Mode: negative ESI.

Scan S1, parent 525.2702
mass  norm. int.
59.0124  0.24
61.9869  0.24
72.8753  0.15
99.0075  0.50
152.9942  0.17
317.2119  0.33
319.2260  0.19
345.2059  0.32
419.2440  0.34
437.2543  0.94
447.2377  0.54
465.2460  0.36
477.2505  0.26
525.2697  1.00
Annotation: Tentative composition C27H41O10-. CE 27.5.

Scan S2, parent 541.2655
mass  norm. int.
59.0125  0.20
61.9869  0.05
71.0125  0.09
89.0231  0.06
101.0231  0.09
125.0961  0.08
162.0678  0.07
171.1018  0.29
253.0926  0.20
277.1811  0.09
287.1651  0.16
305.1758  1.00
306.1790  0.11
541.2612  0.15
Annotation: Formula candidates: C28H37N4O7- (91% of fragment height). CE 27.5.

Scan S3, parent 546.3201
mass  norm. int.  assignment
78.9578  0.06
140.0107  0.02
214.0480  0.03
349.2746  1.00  C22H37O3-
350.2780  0.14
546.3203  0.09  C27H49NO8P- precursor
Annotation: C27H49NO8P-; most likely C27H50NO8P as [M-H]-. No structure assigned. CE 27.5.
Chance of each structure for C27H50NO8P [M-H]-: CCCCCc1oc(CCCCCCCCCCC(=O)OCC(O)COP(=O)(O)OCCN)c(C)c1C (in silico) (9%); CCCCCc1oc(CCCCCCCCCCC(=O)OC(CO)COP(=O)(O)OCCN)c(C)c1C (in silico) (4%); something else (87%)

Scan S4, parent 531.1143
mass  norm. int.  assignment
59.0125  0.26
71.0126  0.12
117.0336  0.06
269.0453  0.06  C15H9O5-
281.0464  0.08  C16H9O5-
283.0609  0.50  C16H11O5-
295.0605  0.06
311.0559  0.66  C17H11O6-
312.0601  0.08
323.0559  0.14  C18H11O6-
341.0662  0.26
401.0870  0.09
445.0772  1.00  C21H17O11- (loss of C4H6O2)
446.0800  0.17
Annotation: Tentative composition C25H23O13-. CE 27.5.

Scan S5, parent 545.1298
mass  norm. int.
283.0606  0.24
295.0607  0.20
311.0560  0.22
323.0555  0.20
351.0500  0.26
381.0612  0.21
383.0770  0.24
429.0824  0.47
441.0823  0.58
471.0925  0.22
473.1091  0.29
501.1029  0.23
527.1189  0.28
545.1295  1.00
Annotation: Ion formula C26H25O13-; adduct and structure open. CE 27.5.

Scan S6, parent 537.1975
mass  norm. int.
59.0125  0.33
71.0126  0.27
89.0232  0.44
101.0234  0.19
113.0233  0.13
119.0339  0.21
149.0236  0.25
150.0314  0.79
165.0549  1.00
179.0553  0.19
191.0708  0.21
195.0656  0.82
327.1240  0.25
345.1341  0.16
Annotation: Small ions: 150.0314 C6H4N3O2-. CE 27.5.

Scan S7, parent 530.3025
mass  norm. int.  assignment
71.0125  0.04
75.0074  0.03
78.9578  0.17
85.0282  0.04
113.0232  0.05
168.0421  0.03
224.0687  0.08
255.2327  1.00  C16H31O2-
256.2361  0.10
279.2326  0.07  C18H31O2-
280.2361  0.12
480.3092  0.62  C23H47NO7P- (loss of CH3Cl)
481.3123  0.10
530.3047  0.18  C24H50ClNO7P- precursor
Annotation: Likely the lipid LPC 16:0 (C24H50NO7P, [M+Cl]-). CE 27.5.

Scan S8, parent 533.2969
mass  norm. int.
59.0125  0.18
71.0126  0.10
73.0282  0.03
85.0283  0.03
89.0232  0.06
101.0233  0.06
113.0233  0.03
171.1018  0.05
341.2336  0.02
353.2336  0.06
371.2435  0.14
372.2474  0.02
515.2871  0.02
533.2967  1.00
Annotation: Mass differences fit H2O to 515.2871, C6H12O6 to 353.2336. Formula candidates: C27H41N4O7- (93% of fragment height). CE 27.5.

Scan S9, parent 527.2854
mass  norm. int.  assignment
59.0124  0.05
71.0125  0.04
89.0231  0.04
101.0232  0.04
165.1275  0.15
247.2063  0.08  C17H27O-
253.0924  0.18  C9H17O8-
273.1859  0.05  C18H25O2-
291.1964  1.00  C18H27O3-
292.1996  0.10
Annotation: C27H43O10-; most likely C27H44O10 as [M-H]-. No structure assigned. Class: Fatty Acyls. CE 27.5.

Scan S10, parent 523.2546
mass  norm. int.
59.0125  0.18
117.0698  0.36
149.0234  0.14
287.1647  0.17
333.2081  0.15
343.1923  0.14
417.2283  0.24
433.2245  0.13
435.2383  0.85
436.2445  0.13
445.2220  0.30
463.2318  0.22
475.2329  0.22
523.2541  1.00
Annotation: Tentative composition C27H39O10-. CE 27.5.

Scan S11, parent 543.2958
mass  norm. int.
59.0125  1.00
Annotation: C31H43O8-; most likely C31H44O8 as [M-H]-. No structure assigned. CE 27.5.

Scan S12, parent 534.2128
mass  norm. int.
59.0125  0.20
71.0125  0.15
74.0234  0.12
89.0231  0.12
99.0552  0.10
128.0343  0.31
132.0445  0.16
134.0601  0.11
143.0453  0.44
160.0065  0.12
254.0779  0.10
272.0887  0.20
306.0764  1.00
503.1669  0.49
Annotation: C22H36N3O10S-; most likely C22H37N3O10S as [M-H]-. No structure assigned. CE 27.5.

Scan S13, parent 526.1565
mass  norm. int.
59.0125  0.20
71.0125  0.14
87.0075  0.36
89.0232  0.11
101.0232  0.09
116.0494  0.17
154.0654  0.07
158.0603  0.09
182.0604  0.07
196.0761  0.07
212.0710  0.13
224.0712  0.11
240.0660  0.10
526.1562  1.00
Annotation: Ion formula C23H28NO13-; adduct and structure open. CE 27.5.

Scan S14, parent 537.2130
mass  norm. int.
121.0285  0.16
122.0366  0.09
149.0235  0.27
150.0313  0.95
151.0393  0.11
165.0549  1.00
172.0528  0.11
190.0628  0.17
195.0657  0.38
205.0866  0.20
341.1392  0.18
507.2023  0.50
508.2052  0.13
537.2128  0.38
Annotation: Small ions: 150.0313 C6H4N3O2-, 122.0366 C5H4N3O-. CE 27.5.

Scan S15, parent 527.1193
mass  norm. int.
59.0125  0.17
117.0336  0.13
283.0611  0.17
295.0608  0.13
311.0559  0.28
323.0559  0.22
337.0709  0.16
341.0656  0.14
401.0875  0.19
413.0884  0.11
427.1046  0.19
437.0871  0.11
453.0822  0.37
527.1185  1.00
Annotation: Tentative composition C26H23O12-. CE 27.5.

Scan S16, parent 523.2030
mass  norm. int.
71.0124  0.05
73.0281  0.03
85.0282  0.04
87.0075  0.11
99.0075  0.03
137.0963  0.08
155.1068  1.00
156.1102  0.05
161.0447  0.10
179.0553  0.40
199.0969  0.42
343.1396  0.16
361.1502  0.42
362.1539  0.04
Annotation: Mass differences fit C6H10O5 to 361.1502, C6H12O6 to 343.1396. CE 27.5.

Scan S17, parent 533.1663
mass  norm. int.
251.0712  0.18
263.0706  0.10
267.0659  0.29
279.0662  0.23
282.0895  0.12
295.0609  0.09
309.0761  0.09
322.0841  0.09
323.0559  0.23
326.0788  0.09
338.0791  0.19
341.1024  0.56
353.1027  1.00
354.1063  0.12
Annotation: C26H29O12-; most likely C26H30O12 as [M-H]-. No structure assigned. CE 27.5.

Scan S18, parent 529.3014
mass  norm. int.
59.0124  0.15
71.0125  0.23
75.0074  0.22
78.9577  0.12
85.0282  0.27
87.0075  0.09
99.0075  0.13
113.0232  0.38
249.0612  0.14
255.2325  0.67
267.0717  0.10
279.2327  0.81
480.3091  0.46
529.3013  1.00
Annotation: C27H45O10-; most likely C27H46O10 as [M-H]-. No structure assigned. CE 27.5.

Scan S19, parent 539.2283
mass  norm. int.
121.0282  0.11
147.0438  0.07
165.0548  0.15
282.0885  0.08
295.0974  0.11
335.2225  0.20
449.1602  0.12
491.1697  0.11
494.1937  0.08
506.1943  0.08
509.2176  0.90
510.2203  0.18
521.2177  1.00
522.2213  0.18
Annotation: Tentatively COc1cc(CC(CO)C(CO)Cc2cc(OC)c3c(c2)C(CO)C(c2ccc(O)c(OC)c2)O3)ccc1O or a related isomer (C30H36O9, [M-H]-). CE 27.5.

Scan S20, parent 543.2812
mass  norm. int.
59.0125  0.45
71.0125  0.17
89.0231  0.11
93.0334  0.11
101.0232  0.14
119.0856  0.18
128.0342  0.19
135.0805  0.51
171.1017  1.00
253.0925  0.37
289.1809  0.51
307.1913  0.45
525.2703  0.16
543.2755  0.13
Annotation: Tentative composition C27H43O11-. The call may need more than this one scan. CE 27.5.

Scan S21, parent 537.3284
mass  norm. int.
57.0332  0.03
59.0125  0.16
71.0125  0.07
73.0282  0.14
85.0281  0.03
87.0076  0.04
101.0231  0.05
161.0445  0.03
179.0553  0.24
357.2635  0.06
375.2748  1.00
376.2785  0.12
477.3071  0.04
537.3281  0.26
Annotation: Tentative composition C26H49O11-. CE 27.5.

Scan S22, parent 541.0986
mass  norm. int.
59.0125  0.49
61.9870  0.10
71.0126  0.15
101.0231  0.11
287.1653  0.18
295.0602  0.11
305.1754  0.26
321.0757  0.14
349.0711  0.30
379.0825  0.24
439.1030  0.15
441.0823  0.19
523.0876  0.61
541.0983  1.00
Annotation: Ion formula C26H21O13-; adduct and structure open. CE 27.5.

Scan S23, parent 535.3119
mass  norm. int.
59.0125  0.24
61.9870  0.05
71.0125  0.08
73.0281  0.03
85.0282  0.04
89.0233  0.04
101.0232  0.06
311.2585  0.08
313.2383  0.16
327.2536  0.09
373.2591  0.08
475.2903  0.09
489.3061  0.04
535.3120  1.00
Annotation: Ion formula C26H47O11-; adduct and structure open. CE 27.5.

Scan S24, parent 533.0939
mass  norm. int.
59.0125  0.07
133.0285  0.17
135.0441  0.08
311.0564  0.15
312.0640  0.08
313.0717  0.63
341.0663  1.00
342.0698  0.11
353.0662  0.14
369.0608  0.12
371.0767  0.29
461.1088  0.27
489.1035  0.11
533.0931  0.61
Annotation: Tentative composition C24H21O14-. CE 27.5.

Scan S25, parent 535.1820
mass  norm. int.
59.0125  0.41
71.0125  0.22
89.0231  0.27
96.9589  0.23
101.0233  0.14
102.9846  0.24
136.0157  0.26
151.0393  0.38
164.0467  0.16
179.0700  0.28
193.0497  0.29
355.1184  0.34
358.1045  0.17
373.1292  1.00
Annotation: C26H31O12-; most likely C26H32O12 as [M-H]-. No structure assigned. CE 27.5.

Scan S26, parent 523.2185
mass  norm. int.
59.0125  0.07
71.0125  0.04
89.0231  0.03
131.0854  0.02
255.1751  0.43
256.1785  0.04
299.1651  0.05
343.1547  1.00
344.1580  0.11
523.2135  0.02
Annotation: C26H35O11-; most likely C26H36O11 as [M-H]-. No structure assigned. CE 27.5.

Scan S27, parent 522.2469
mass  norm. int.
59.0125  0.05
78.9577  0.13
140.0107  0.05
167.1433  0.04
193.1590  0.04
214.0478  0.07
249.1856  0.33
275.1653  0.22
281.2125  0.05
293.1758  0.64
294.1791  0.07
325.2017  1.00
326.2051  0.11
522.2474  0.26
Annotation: C23H41NO10P-; most likely C23H42NO10P as [M-H]-. No structure assigned. CE 27.5.

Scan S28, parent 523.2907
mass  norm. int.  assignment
59.0125  0.31
301.2171  1.00  C20H29O2-
302.2205  0.12
463.2701  0.02
Annotation: C28H43O9-; most likely C28H44O9 as [M-H]-. No structure assigned. Class: Prenol lipids. CE 27.5.

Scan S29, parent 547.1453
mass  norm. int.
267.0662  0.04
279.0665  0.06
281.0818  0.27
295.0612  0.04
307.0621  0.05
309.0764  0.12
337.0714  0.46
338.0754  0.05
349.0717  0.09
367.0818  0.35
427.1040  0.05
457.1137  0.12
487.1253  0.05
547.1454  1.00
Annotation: Ion formula C26H27O13-; adduct and structure open. CE 27.5.

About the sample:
Source given for the study: Passiflora edulis
Instrument: Q Exactive
Project: Reference metabolome of Passiflora edulis, several tissues, redundant spectra removed
